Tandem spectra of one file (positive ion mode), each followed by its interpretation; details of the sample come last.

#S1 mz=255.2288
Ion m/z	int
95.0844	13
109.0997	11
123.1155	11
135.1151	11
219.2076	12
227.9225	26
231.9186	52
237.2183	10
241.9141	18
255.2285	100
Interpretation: Mass differences fit H2O to 237.2183, 2 H2O to 219.2076. Eluted at 40 s.

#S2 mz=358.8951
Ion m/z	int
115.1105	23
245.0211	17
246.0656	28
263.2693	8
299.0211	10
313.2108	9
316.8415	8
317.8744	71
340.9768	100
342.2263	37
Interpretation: Reads as inorganic or metal-containing ion. This scan alone may not settle the call. Eluted at 55 s.

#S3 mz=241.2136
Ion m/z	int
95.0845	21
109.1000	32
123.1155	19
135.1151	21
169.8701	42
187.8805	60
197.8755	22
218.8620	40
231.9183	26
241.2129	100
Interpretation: Not annotated. Eluted at 59 s.

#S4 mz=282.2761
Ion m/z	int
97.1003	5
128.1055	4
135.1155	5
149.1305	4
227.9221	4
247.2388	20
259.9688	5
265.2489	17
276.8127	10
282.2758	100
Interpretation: Mass differences fit NH3 to 265.2489, H2O + NH3 to 247.2388. Eluted at 78 s.

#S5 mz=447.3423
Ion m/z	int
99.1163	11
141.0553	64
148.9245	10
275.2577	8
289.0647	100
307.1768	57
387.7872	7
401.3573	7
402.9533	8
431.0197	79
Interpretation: Small ions: 141.0553 C7H9O3+, 99.1163 C7H15+. Eluted at 90 s.

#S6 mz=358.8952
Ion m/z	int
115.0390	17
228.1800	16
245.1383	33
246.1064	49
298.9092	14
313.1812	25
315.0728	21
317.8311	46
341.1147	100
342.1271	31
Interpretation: Reads as inorganic or metal-containing ion. This scan alone may not settle the call. Eluted at 121 s.

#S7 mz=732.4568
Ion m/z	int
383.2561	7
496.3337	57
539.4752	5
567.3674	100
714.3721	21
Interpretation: Ranked ion formulas (unconfirmed): C41H67NO8P+ (score 0.09, explains 60%). Eluted at 265 s.

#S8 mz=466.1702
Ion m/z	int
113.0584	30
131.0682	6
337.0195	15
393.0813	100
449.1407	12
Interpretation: Unknown. Eluted at 382 s.

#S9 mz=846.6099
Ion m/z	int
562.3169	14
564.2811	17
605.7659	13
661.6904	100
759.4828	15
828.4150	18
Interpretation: Tentative composition C46H87NO10P+. What was isolated is the M+2 isotope of that ion. Eluted at 418 s.

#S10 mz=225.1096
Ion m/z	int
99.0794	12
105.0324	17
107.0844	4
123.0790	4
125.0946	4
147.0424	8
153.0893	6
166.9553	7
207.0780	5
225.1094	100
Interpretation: Tentative composition C10H18NaO4+. The call may need more than this one scan. Eluted at 425 s.

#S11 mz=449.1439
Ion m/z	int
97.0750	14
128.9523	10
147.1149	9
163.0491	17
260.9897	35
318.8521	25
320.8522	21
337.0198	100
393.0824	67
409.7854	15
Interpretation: Mass differences fit C4H8 to 393.0824. Eluted at 447 s.

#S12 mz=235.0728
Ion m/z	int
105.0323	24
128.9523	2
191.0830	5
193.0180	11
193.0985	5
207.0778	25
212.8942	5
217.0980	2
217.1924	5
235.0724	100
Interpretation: Mass differences fit CO to 207.0778, CO2 to 191.0830. Eluted at 475 s.

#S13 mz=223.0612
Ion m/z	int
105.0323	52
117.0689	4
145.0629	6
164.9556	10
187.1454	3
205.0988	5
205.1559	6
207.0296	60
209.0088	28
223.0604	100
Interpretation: Reads as siloxane background ion. This scan alone may not settle the call. Eluted at 496 s.

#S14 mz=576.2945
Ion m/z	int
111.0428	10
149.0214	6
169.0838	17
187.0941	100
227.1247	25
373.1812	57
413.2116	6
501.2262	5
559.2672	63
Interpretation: Ranked ion formulas (unconfirmed): C26H46N3O9S+ (score 0.24, explains 100%). Mass differences fit NH3 to 559.2672. Eluted at 508 s.

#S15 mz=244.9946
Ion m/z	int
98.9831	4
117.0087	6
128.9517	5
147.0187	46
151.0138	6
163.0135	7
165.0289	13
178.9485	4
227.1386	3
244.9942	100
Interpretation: Mass differences fit HPO3 to 165.0289, H3PO4 to 147.0187. Eluted at 516 s.

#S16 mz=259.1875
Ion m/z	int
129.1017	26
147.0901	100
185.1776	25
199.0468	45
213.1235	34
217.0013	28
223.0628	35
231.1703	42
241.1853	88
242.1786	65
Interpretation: No annotation. Eluted at 524 s.

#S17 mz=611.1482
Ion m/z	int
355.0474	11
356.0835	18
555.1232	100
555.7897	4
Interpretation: Ranked ion formulas (unconfirmed): C33H27N2O8S+ (score 0.09, explains 70%). Eluted at 563 s.

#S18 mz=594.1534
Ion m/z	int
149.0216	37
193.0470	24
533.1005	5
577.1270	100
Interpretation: Ranked ion formulas (unconfirmed): C23H29N3NaO14+ (score 0.25, explains 100%). Mass differences fit NH3 to 577.1270. Eluted at 583 s.

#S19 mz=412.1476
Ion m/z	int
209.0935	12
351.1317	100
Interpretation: Ranked ion formulas (unconfirmed): C14H27N3O9P+ (score 0.56, explains 94%); C19H23N3NaO6+ (score 0.14, explains 94%). The first would be C14H26N3O9P as [M+H]+. If C14H27N3O9P+: fragments: 351.1317 C13H24N2O7P+, 209.0935 C8H18O4P+. Eluted at 605 s.

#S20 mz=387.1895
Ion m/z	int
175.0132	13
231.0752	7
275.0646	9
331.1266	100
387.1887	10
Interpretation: Tentative composition C21H27N2O5+. This scan alone may not settle the call. Eluted at 612 s.

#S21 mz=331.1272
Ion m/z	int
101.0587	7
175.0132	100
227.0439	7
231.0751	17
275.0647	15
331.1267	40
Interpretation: Ranked ion formulas (unconfirmed): C17H19N2O5+ (score 0.15, explains 84%). Mass differences fit C4H8 to 275.0647. Eluted at 614 s.

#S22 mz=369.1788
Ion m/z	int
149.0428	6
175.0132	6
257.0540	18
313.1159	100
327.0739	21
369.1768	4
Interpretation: Tentative composition C21H25N2O4+. This scan alone may not settle the call. Eluted at 628 s.

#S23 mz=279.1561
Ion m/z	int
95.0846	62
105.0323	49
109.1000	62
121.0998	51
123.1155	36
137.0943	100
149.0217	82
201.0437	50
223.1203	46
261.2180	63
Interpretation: Not annotated. Eluted at 655 s.

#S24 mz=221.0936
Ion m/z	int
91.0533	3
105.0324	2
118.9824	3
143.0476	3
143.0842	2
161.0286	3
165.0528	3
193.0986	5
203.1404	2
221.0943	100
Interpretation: Mass differences fit CO to 193.0986, C6H6 to 143.0476. Small ions: 91.0533 C7H7+. Often a marker: 91.0533 (benzyl or tropylium); isomers are possible. Eluted at 681 s.

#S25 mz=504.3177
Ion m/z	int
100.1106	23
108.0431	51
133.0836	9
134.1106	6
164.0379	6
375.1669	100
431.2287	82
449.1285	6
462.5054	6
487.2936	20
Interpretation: Not annotated. Eluted at 733 s.

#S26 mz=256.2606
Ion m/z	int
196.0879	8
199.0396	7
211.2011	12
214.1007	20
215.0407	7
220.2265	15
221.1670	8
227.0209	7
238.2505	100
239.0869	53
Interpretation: Mass differences fit H2O to 238.2505. Eluted at 749 s.

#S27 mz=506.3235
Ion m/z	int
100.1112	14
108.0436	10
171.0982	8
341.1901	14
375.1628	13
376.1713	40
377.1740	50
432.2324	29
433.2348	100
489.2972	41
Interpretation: Mass differences fit NH3 to 489.2972. Small ions: 100.1112 C6H14N+. Eluted at 762 s.

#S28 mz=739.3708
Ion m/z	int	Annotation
253.0083	26	C9H5N2O7+
545.3224	100	C30H45N2O7+
681.3011	7
721.0591	12
722.1445	7
Interpretation: Tentative composition C42H51N4O8+. Eluted at 776 s.

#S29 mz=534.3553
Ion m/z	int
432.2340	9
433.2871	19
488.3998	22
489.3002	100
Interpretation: Ranked ion formulas (unconfirmed): C27H53NO7P+ (score 0.32, explains 56%). Eluted at 792 s.

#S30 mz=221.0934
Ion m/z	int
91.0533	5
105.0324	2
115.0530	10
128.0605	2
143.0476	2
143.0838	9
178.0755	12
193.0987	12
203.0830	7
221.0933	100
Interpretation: Mass differences fit H2O to 203.0830, CO to 193.0987. Eluted at 839 s.

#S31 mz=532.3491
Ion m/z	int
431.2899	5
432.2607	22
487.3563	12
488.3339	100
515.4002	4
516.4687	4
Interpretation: Ranked ion formulas (unconfirmed): C27H50NO9+ (score 0.27, explains 56%). Eluted at 905 s.

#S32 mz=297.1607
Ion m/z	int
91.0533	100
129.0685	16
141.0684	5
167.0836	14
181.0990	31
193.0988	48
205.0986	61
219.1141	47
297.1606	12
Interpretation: Mass differences fit C6H6 to 219.1141. Small ions: 91.0533 C7H7+. Often a marker: 91.0533 (benzyl or tropylium); isomers are possible. Eluted at 905 s.

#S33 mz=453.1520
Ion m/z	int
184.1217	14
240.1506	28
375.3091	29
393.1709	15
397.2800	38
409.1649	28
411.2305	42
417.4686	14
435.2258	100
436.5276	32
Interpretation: Tentative composition C23H26NaO8+. Eluted at 989 s.

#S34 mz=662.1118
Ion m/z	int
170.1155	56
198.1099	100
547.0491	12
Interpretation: Ranked ion formulas (unconfirmed): C30H25NNaO15+ (score 0.19, explains 94%). Eluted at 1026 s.

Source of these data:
Organism or sample type: Homo sapiens
Instrument: LTQ Orbitrap Velos
Study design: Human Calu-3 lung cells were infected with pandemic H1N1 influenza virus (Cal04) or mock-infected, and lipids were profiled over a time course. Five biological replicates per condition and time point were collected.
Sample metadata: time: 24 h; treatment: pandemic H1N1 influenza virus (Cal04); extract: MPLEx chloroform/methanol, organic phase (lipids); material: cultured lung cells, lipid extract; strain: Calu-3; method: lipidomics LC-MS/MS, positive mode, C18 column, LTQ Orbitrap Velos
Project: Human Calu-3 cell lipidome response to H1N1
